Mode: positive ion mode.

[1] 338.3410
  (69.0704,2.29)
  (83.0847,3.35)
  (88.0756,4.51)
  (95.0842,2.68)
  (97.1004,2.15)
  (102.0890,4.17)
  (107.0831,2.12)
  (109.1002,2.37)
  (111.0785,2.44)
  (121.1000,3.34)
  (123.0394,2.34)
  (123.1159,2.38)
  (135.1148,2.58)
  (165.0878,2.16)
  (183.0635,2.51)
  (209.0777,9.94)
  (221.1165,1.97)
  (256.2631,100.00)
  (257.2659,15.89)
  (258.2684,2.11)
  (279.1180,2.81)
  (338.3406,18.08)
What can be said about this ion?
[M+H]+ of C22H43NO; probably N-cyclohexylhexadecanamide, CCCCCCCCCCCCCCCC(=O)NC1CCCCC1 or a near isomer. Likely class: Fatty Acyls. RT 6.7 min.
Possible structures for C22H43NO [M+H]+ (probability): N-cyclohexylhexadecanamide, CCCCCCCCCCCCCCCC(=O)NC1CCCCC1 (0.72) | other (0.28)
Annotated peaks: 88.0756: C4H10NO+ | 256.2631: C16H34NO+ loss of C6H10 | 338.3406: C22H44NO+ (precursor)

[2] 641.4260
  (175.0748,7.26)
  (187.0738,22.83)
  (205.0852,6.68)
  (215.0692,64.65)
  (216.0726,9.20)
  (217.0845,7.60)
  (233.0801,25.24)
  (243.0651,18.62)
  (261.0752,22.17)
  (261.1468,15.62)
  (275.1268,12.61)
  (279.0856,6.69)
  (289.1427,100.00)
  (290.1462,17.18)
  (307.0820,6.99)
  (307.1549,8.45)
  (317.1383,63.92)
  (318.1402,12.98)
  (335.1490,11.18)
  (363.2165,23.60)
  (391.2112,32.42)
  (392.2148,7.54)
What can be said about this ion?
Tentative composition C35H61O10+. This ion alone may not settle the call. RT 6.8 min.
Annotated peaks: 175.0748: C11H11O2+ | 187.0738: C12H11O2+ | 205.0852: C12H13O3+ | 215.0692: C13H11O3+ | 217.0845: C13H13O3+ | 233.0801: C13H13O4+ | 243.0651: C14H11O4+ | 261.0752: C14H13O5+ | 261.1468: C16H21O3+ | 275.1268: C16H19O4+ | 279.0856: C14H15O6+ | 289.1427: C17H21O4+ | 307.0820: C15H15O7+ | 307.1549: C17H23O5+ | 317.1383: C18H21O5+ | 335.1490: C18H23O6+ | 363.2165: C21H31O5+

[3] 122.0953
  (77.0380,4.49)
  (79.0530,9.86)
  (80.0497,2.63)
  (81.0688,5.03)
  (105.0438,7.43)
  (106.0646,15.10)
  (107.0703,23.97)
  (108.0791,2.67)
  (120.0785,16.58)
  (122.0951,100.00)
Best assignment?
Mass differences fit C2H7N to 77.0380. Fragments with one fitting formula: 107.0703 C4H11O3+, 106.0646 C7H8N+, 80.0497 C5H6N+, 77.0380 C6H5+. RT 6.9 min.

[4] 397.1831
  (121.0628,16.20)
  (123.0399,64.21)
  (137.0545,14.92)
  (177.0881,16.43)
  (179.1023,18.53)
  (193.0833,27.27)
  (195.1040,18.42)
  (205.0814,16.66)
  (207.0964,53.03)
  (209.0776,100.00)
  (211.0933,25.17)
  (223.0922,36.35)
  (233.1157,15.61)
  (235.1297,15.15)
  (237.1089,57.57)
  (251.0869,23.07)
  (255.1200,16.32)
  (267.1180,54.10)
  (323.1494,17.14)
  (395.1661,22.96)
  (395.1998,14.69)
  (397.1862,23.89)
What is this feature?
Likely formula C18H30O8 ([M+Na]+, ion C18H30NaO8+). RT 6.9 min.
Annotated peaks: 121.0628: C6H10NaO+ | 177.0881: C9H14NaO2+ | 193.0833: C9H14NaO3+ | 205.0814: C10H14NaO3+ | 211.0933: C9H16NaO4+ | 223.0922: C10H16NaO4+ | 233.1157: C12H18NaO3+ | 235.1297: C12H20NaO3+ | 251.0869: C11H16NaO5+ | 267.1180: C12H20NaO5+ | 323.1494: C17H23O6+ loss of CH7NaO2 | 397.1862: C18H30NaO8+ (precursor)

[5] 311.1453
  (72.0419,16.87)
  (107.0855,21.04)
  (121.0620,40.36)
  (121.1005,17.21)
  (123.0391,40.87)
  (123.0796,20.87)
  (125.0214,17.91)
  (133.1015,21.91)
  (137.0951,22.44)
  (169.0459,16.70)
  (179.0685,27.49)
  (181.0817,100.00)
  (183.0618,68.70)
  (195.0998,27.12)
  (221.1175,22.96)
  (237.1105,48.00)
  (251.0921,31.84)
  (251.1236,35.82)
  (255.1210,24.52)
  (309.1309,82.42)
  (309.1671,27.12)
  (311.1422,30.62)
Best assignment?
Likely formula C14H24O6 ([M+Na]+, ion C14H24NaO6+). This scan alone may not settle the call. RT 6.9 min.
Annotated peaks: 107.0855: C8H11+ | 121.0620: C6H10NaO+ | 121.1005: C9H13+ | 123.0796: C8H11O+ | 125.0214: C4H6NaO3+ | 133.1015: C10H13+ | 137.0951: C9H13O+ | 169.0459: C6H10NaO4+ | 179.0685: C8H12NaO3+ | 183.0618: C7H12NaO4+ | 221.1175: C13H17O3+ loss of CH7NaO3 | 251.1236: C12H20NaO4+ loss of C2H4O2 | 311.1422: C14H24NaO6+ (precursor)

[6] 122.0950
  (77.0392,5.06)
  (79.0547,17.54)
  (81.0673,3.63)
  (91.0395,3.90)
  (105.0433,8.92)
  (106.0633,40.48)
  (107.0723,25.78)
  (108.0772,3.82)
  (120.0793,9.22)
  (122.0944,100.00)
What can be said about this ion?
Fragments with one fitting formula: 79.0547 C6H7+. RT 6.9 min.

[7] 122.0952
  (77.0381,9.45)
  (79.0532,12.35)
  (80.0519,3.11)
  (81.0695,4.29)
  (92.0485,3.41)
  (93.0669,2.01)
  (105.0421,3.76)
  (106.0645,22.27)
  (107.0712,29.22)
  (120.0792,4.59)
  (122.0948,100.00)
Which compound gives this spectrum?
Likely formula C8H11N ([M+H]+, ion C8H12N+). RT 6.9 min.
Possible structures for C8H11N [M+H]+ (probability): 2,4,6-Trimethylpyridine, Cc1cc(C)nc(C)c1 (0.21) | 3,5-Xylidine, Cc1cc(C)cc(N)c1 (0.04) | 2,3-Xylidine, Cc1cccc(N)c1C (0.03) | 2,4-Dimethylaniline, Cc1ccc(N)c(C)c1 (0.03) | other (0.69)
Annotated peaks: 77.0381: C6H5+ loss of C2H7N | 79.0532: C6H7+ loss of C2H5N | 81.0695: C6H9+ loss of C2H3N | 92.0485: C6H6N+ loss of C2H6 | 106.0645: C7H8N+ loss of CH4 | 122.0948: C8H12N+ (precursor)

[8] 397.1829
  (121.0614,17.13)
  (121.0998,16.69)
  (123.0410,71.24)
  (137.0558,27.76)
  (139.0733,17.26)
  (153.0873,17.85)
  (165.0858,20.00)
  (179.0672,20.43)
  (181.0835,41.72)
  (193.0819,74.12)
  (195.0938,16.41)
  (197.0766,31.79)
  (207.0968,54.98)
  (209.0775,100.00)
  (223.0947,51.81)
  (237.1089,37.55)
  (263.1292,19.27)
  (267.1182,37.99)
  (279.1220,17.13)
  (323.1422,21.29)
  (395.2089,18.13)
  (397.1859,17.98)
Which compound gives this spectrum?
Likely formula C18H30O8 ([M+Na]+, ion C18H30NaO8+). This scan alone may not settle the call. RT 6.9 min.
Annotated peaks: 121.0614: C6H10NaO+ | 137.0558: C6H10NaO2+ | 139.0733: C6H12NaO2+ | 153.0873: C7H14NaO2+ | 179.0672: C8H12NaO3+ | 193.0819: C9H14NaO3+ | 197.0766: C8H14NaO4+ | 263.1292: C15H19O4+ | 267.1182: C12H20NaO5+ | 279.1220: C15H19O5+ | 397.1859: C18H30NaO8+ (precursor)

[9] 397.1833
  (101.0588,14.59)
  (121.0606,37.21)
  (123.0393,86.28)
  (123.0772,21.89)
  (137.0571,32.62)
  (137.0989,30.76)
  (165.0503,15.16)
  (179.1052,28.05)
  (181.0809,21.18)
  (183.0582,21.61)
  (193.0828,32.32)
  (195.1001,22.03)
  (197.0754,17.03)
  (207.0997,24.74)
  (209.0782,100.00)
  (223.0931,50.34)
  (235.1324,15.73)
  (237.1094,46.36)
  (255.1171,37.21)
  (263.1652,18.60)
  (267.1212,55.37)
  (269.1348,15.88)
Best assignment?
Likely formula C18H30O8 ([M+Na]+, ion C18H30NaO8+). This scan alone may not settle the call. RT 7.0 min.
Annotated peaks: 101.0588: C5H9O2+ | 123.0772: C6H12NaO+ | 137.0571: C6H10NaO2+ | 193.0828: C9H14NaO3+ | 223.0931: C10H16NaO4+ | 235.1324: C14H19O3+ | 263.1652: C16H23O3+ | 269.1348: C12H22NaO5+

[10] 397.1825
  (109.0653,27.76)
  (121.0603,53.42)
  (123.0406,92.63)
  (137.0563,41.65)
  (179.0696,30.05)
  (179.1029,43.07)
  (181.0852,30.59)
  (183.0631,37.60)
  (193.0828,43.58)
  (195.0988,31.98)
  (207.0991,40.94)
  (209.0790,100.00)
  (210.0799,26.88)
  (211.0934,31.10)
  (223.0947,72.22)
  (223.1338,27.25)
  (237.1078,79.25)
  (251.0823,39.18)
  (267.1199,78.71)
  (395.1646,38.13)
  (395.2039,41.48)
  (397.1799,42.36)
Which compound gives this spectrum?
Likely formula C18H30O8 ([M+Na]+, ion C18H30NaO8+). This scan alone may not settle the call. RT 7.0 min.
Annotated peaks: 109.0653: C7H9O+ | 137.0563: C6H10NaO2+ | 179.0696: C10H11O3+ | 179.1029: C9H16NaO2+ | 183.0631: C7H12NaO4+ | 193.0828: C9H14NaO3+ | 195.0988: C9H16NaO3+ | 207.0991: C10H16NaO3+ | 211.0934: C9H16NaO4+ | 223.1338: C13H19O3+ | 397.1799: C18H30NaO8+ (precursor)

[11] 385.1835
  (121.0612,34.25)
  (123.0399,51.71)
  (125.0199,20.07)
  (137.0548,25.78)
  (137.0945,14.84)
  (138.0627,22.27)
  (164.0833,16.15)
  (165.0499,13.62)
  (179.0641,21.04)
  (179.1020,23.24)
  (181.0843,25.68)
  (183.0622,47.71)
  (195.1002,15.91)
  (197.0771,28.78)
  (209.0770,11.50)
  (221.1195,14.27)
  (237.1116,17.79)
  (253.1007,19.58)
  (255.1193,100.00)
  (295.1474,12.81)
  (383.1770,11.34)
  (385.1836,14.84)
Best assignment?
Tentative composition C17H30NaO8+. RT 7.1 min.
Annotated peaks: 121.0612: C6H10NaO+ | 125.0199: C4H6NaO3+ | 183.0622: C7H12NaO4+ | 197.0771: C8H14NaO4+ | 255.1193: C11H20NaO5+

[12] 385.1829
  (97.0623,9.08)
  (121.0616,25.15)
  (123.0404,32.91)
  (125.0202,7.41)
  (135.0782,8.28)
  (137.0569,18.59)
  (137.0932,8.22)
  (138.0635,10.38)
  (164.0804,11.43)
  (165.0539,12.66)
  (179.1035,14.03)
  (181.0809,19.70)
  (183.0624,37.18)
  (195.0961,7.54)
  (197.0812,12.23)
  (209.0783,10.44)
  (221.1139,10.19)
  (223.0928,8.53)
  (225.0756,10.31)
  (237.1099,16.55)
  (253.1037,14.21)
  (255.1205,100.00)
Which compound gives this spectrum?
Tentative composition C17H30NaO8+. RT 7.1 min.
Annotated peaks: 97.0623: C4H10NaO+ | 121.0616: C6H10NaO+ | 125.0202: C4H6NaO3+ | 135.0782: C7H12NaO+ | 137.0569: C6H10NaO2+ | 137.0932: C7H14NaO+ | 165.0539: C9H9O3+ | 179.1035: C9H16NaO2+ | 183.0624: C7H12NaO4+ | 197.0812: C10H13O4+ | 221.1139: C11H18NaO3+ | 223.0928: C10H16NaO4+ | 253.1037: C11H18NaO5+

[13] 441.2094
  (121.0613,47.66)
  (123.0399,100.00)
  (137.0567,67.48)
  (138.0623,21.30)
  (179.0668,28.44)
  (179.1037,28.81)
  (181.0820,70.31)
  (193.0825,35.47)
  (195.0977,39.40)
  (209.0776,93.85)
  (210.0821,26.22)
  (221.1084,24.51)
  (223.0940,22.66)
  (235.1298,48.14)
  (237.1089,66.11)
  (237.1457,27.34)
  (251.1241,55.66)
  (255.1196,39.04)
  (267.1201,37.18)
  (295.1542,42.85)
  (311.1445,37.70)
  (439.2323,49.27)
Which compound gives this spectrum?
Likely formula C20H34O9 ([M+Na]+, ion C20H34NaO9+). This scan alone may not settle the call. RT 7.1 min.
Annotated peaks: 121.0613: C6H10NaO+ | 137.0567: C6H10NaO2+ | 179.0668: C8H12NaO3+ | 179.1037: C9H16NaO2+ | 193.0825: C9H14NaO3+ | 195.0977: C9H16NaO3+ | 223.0940: C10H16NaO4+ | 235.1298: C12H20NaO3+ | 237.1457: C12H22NaO3+ | 251.1241: C12H20NaO4+ | 255.1196: C11H20NaO5+ | 295.1542: C16H23O5+ | 311.1445: C14H24NaO6+

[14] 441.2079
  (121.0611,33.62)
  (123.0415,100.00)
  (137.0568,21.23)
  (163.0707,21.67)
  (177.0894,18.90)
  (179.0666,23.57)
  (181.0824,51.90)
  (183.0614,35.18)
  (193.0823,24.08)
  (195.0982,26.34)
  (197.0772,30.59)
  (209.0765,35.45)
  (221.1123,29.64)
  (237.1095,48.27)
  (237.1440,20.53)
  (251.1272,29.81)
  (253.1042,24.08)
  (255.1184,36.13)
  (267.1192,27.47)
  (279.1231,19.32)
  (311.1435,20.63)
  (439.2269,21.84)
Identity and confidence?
Likely formula C20H34O9 ([M+Na]+, ion C20H34NaO9+). This scan alone may not settle the call. RT 7.1 min.
Annotated peaks: 121.0611: C6H10NaO+ | 137.0568: C6H10NaO2+ | 179.0666: C8H12NaO3+ | 183.0614: C7H12NaO4+ | 193.0823: C9H14NaO3+ | 195.0982: C9H16NaO3+ | 197.0772: C8H14NaO4+ | 237.1440: C12H22NaO3+ | 251.1272: C14H19O4+ | 253.1042: C11H18NaO5+ | 255.1184: C11H20NaO5+ | 267.1192: C12H20NaO5+ | 311.1435: C14H24NaO6+

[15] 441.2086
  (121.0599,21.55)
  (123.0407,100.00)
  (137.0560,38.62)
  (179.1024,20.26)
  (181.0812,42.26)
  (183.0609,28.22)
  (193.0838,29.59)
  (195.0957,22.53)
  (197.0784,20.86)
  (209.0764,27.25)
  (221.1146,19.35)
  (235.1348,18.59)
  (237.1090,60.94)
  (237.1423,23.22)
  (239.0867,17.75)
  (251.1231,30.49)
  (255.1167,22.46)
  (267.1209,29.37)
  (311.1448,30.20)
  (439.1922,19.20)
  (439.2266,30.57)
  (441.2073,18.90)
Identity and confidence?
Likely formula C20H34O9 ([M+Na]+, ion C20H34NaO9+). This scan alone may not settle the call. RT 7.2 min.
Annotated peaks: 137.0560: C6H10NaO2+ | 179.1024: C9H16NaO2+ | 183.0609: C7H12NaO4+ | 197.0784: C8H14NaO4+ | 221.1146: C11H18NaO3+ | 251.1231: C12H20NaO4+ | 311.1448: C14H24NaO6+ | 441.2073: C20H34NaO9+ (precursor)

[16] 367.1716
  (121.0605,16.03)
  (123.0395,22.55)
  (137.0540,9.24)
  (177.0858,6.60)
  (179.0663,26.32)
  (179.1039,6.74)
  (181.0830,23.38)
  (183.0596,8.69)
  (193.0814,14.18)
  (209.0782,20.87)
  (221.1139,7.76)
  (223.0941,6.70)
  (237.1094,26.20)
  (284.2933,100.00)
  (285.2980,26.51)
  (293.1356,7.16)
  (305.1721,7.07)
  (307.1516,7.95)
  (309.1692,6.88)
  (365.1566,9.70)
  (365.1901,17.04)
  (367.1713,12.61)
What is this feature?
Tentative composition C17H28NaO7+. The call may need more than this one scan. Some main peaks are unassigned, so the spectrum may be mixed. RT 7.2 min.

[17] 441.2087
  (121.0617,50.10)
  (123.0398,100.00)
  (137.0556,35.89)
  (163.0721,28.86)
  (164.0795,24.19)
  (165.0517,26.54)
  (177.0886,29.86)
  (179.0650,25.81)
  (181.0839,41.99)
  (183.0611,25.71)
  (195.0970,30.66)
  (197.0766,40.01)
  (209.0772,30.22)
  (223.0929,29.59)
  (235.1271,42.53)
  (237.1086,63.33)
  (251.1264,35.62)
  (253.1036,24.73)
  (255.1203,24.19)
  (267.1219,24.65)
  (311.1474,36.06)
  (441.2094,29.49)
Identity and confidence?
Likely formula C20H34O9 ([M+Na]+, ion C20H34NaO9+). This scan alone may not settle the call. RT 7.2 min.
Annotated peaks: 121.0617: C6H10NaO+ | 163.0721: C8H12NaO2+ | 165.0517: C7H10NaO3+ | 177.0886: C9H14NaO2+ | 183.0611: C7H12NaO4+ | 197.0766: C8H14NaO4+ | 223.0929: C10H16NaO4+ | 253.1036: C11H18NaO5+ | 267.1219: C14H19O5+ | 441.2094: C20H34NaO9+ (precursor)

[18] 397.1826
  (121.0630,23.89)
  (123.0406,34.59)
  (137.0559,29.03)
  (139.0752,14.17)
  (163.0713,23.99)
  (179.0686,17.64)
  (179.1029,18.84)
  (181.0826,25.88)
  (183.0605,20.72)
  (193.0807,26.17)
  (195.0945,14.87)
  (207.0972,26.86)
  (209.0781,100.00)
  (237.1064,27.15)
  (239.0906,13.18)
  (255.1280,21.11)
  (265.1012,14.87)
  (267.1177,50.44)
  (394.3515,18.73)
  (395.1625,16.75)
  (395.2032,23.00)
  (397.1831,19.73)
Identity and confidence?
Likely formula C18H30O8 ([M+Na]+, ion C18H30NaO8+). RT 7.2 min.
Annotated peaks: 121.0630: C6H10NaO+ | 137.0559: C6H10NaO2+ | 139.0752: C8H11O2+ | 163.0713: C8H12NaO2+ | 179.1029: C9H16NaO2+ | 207.0972: C10H16NaO3+ | 239.0906: C12H15O5+ | 267.1177: C12H20NaO5+ | 397.1831: C18H30NaO8+ (precursor)

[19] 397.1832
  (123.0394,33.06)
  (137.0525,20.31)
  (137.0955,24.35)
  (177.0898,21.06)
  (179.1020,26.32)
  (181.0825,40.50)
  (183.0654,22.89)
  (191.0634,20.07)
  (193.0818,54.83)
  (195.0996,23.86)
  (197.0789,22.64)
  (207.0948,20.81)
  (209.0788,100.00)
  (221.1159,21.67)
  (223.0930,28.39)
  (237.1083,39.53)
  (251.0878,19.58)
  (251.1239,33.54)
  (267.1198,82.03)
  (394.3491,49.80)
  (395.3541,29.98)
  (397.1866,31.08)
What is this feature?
Likely formula C18H30O8 ([M+Na]+, ion C18H30NaO8+). This scan alone may not settle the call. RT 7.3 min.
Annotated peaks: 137.0955: C9H13O+ | 177.0898: C11H13O2+ | 183.0654: C9H11O4+ | 193.0818: C9H14NaO3+ | 223.0930: C10H16NaO4+ | 251.0878: C11H16NaO5+ | 251.1239: C12H20NaO4+ | 397.1866: C18H30NaO8+ (precursor)

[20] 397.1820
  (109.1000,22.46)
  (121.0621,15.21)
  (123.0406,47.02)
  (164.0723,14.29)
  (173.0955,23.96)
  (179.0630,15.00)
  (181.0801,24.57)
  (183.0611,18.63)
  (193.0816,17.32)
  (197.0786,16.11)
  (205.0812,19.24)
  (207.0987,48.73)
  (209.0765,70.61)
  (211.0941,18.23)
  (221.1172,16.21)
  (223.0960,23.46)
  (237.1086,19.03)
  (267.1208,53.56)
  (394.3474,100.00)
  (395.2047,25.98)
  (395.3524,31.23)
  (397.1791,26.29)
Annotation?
Tentative composition C18H30NaO8+. RT 7.3 min.
Annotated peaks: 109.1000: C8H13+ | 121.0621: C6H10NaO+ | 173.0955: C12H13O+ | 183.0611: C7H12NaO4+ | 193.0816: C9H14NaO3+ | 197.0786: C8H14NaO4+ | 207.0987: C10H16NaO3+ | 211.0941: C9H16NaO4+ | 221.1172: C13H17O3+ | 223.0960: C12H15O4+ | 397.1791: C18H30NaO8+ (precursor)

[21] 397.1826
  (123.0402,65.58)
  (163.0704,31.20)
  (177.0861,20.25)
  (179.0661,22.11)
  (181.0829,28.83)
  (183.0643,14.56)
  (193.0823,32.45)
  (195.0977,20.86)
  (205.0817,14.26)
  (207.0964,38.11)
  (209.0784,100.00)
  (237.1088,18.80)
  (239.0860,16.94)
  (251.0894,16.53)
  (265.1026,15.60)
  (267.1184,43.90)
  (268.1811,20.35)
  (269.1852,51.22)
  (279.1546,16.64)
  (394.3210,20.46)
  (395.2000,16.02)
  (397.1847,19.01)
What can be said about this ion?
Likely formula C18H30O8 ([M+Na]+, ion C18H30NaO8+). This scan alone may not settle the call. RT 7.4 min.
Annotated peaks: 179.0661: C8H12NaO3+ | 183.0643: C9H11O4+ | 193.0823: C9H14NaO3+ | 195.0977: C9H16NaO3+ | 205.0817: C10H14NaO3+ | 251.0894: C11H16NaO5+ | 265.1026: C12H18NaO5+ | 267.1184: C12H20NaO5+ | 279.1546: C14H24NaO4+ | 397.1847: C18H30NaO8+ (precursor)

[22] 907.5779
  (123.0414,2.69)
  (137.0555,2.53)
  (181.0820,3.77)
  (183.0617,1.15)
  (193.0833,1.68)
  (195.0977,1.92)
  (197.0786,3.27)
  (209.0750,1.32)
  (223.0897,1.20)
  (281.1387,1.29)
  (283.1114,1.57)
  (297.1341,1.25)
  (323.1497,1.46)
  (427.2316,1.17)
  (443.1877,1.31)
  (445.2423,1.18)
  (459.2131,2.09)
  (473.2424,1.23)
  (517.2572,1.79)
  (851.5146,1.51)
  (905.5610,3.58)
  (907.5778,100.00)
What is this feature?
[M+Na]+ of C48H84O14; best candidate, uncertain: Alborixin, CCC1OC(C2(C)CC(C)C(O)(C3(C)CCC(C(O)C4(O)OC(CC5(O)OC(C(C)C(O)CC6OC(C(C)C(=O)O)C(C)CC6C)CCC5C)C(C)CC4C)O3)O2)CCC1(C)O. This scan alone may not settle the call. RT 7.4 min.
Possible structures for C48H84O14 [M+Na]+ (probability): Alborixin, CCC1OC(C2(C)CC(C)C(O)(C3(C)CCC(C(O)C4(O)OC(CC5(O)OC(C(C)C(O)CC6OC(C(C)C(=O)O)C(C)CC6C)CCC5C)C(C)CC4C)O3)O2)CCC1(C)O (0.62) | other (0.38)
Annotated peaks: 183.0617: C7H12NaO4+ | 193.0833: C9H14NaO3+ | 195.0977: C9H16NaO3+ | 197.0786: C8H14NaO4+ | 281.1387: C15H21O5+ | 283.1114: C21H15O+ | 297.1341: C15H21O6+ | 323.1497: C17H23O6+ | 517.2572: C23H42NaO11+ | 851.5146: C44H76NaO14+ loss of C4H8 | 907.5778: C48H84NaO14+ (precursor)

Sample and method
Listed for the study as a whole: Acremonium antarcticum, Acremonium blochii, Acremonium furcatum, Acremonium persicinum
MS platform: impact HD
Preparation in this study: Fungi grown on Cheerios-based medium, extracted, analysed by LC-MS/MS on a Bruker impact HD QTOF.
This injection: medium: Cheerios-based medium; method: LC-MS/MS, Bruker impact HD
Dataset: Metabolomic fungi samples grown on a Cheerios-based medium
Tags: Metabolomic, fungi, Microbes, Cheerios
Repository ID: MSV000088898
